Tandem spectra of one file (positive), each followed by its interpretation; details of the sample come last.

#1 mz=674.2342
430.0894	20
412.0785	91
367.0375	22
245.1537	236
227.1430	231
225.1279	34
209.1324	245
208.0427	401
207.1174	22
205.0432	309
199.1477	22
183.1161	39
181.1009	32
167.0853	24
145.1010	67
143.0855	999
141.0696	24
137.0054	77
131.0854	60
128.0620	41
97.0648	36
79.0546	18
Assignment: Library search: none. No confident formula. Fragments with one fitting formula: 145.1010 C11H13+, 143.0855 C11H11+, 131.0854 C10H11+. RT = 5.0 min

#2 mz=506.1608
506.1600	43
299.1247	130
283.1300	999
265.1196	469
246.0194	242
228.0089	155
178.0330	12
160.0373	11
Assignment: Ion C26H29NNaO6S+, likely [M+Na]+ of C26H29NO6S; structure open. This ion alone may not settle the call. RT = 5.0 min

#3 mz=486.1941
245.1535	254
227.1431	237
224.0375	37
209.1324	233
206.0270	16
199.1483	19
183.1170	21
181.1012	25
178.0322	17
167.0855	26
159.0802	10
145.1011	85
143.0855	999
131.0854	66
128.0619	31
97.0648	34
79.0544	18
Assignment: Ion formula probably C26H32NO6S+. This ion alone may not settle the call. RT = 5.0 min

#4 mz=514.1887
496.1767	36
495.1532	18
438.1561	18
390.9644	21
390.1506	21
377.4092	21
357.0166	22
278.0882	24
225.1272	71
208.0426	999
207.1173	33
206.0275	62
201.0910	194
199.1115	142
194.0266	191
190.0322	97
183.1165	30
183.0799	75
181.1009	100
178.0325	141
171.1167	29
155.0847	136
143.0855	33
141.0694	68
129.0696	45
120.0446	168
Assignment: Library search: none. Formula candidates: C21H31F3NO10+ 0.54; C27H32NO7S+ 0.29; C21H33NNaO12+ 0.17. If C21H31F3NO10+: fragment formulas: 199.1115 C14H15O+, 178.0325 C3H7F3NO4+, 155.0847 C12H11+. RT = 5.0 min

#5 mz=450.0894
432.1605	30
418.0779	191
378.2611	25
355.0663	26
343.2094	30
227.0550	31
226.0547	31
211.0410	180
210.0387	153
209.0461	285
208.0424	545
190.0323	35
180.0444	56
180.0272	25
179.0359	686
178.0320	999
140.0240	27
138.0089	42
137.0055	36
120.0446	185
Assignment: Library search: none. No confident formula. RT = 5.0 min

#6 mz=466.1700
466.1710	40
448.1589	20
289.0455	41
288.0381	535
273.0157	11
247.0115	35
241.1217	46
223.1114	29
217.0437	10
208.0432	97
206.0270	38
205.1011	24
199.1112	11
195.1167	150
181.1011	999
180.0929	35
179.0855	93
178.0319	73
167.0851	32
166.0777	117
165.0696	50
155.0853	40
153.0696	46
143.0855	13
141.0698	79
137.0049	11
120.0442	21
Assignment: Ion formula probably C26H28NO5S+. This scan alone may not settle the call. RT = 5.1 min

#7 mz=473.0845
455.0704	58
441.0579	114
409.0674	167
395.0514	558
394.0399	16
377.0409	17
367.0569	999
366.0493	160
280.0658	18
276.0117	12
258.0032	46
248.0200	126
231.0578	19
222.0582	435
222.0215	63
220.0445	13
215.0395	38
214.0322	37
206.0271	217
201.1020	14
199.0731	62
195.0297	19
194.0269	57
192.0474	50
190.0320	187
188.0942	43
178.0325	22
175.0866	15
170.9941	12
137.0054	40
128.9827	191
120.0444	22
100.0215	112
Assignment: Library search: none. No confident formula. Mass differences fit CH4O to 441.0579, CH2O2 + H2O to 409.0674. RT = 5.1 min

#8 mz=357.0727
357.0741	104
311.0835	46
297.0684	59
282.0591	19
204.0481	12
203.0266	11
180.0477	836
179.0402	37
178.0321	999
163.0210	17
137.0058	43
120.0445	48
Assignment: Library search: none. Formula candidates: C18H17N2O2S2+ 0.78. If right, neutral C18H16N2O2S2, [M+H]+. RT = 5.1 min

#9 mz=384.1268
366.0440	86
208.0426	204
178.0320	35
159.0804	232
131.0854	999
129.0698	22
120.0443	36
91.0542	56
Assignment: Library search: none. Formula candidates: C15H23NNaO9+ 0.53; C21H22NO4S+ 0.46. If right, neutral C15H23NO9, [M+Na]+. If C15H23NNaO9+: main product ions: 208.0426 C4H11NNaO7+, 159.0804 C11H11O+, 131.0854 C10H11+. RT = 5.1 min

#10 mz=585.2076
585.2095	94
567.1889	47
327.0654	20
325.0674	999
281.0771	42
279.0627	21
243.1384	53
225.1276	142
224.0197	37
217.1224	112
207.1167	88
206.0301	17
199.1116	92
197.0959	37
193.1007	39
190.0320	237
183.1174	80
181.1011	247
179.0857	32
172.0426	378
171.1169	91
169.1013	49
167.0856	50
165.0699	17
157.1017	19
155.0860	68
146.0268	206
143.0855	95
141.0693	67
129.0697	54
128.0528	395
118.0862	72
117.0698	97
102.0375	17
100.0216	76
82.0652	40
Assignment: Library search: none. No confident formula. Fragments with one fitting formula: 171.1169 C13H15+, 155.0860 C12H11+, 143.0855 C11H11+, 141.0693 C11H9+, 129.0697 C10H9+, 118.0862 C5H12NO2+, 117.0698 C9H9+. RT = 5.2 min

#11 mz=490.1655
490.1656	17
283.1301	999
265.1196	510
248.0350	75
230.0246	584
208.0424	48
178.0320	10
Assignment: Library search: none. Formula candidates: C26H29NNaO5S+ 0.17. RT = 5.2 min

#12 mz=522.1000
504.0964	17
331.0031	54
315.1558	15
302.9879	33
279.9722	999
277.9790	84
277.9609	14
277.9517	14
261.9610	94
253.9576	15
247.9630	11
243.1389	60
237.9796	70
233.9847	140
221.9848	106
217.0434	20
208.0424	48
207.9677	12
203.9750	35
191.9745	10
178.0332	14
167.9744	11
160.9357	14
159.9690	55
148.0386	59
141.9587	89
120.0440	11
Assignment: Reads as inorganic or metal-containing ion. RT = 5.2 min

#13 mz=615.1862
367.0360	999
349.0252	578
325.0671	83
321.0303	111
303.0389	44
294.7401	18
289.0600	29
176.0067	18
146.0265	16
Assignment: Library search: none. Formula candidates: C22H35N2O18+ 0.25. RT = 5.2 min

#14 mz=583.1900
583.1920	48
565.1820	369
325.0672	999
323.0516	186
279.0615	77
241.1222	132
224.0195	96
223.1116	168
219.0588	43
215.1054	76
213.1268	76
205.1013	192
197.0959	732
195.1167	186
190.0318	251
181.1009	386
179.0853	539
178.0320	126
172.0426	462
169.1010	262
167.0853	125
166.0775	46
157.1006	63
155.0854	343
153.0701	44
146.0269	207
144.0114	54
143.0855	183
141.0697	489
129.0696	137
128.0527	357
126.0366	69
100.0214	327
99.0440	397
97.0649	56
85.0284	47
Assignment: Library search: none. Formula candidates: C33H31N2O6S+ 0.40. Fragments with one fitting formula: 169.1010 C13H13+, 157.1006 C12H13+, 155.0854 C12H11+, 143.0855 C11H11+, 141.0697 C11H9+, 129.0696 C10H9+, 99.0440 C5H7O2+, 97.0649 C6H9O+. RT = 5.2 min

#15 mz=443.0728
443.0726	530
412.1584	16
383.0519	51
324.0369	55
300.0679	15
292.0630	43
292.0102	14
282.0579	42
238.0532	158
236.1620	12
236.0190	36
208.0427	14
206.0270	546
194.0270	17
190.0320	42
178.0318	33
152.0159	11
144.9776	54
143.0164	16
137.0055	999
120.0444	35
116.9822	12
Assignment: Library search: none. Formula candidates: C21H19N2O5S2+ 0.29. RT = 5.2 min

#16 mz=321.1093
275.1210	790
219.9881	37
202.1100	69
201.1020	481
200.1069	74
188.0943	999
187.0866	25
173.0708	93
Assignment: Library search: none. Formula candidates: C16H21N2OS2+ 0.65. If right, neutral C16H20N2OS2, [M+H]+. If C16H21N2OS2+: main product ions: 275.1210 C15H19N2OS+, 201.1020 C12H13N2O+. RT = 5.2 min

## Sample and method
Organism: Pseudomonas
Acquired on: Q Exactive
Preparation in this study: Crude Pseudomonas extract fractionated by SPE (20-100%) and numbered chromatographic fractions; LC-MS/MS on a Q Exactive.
Fraction: 5
Study: Fractions Pseudomonas
Keywords: Bioactivity guided fractionation
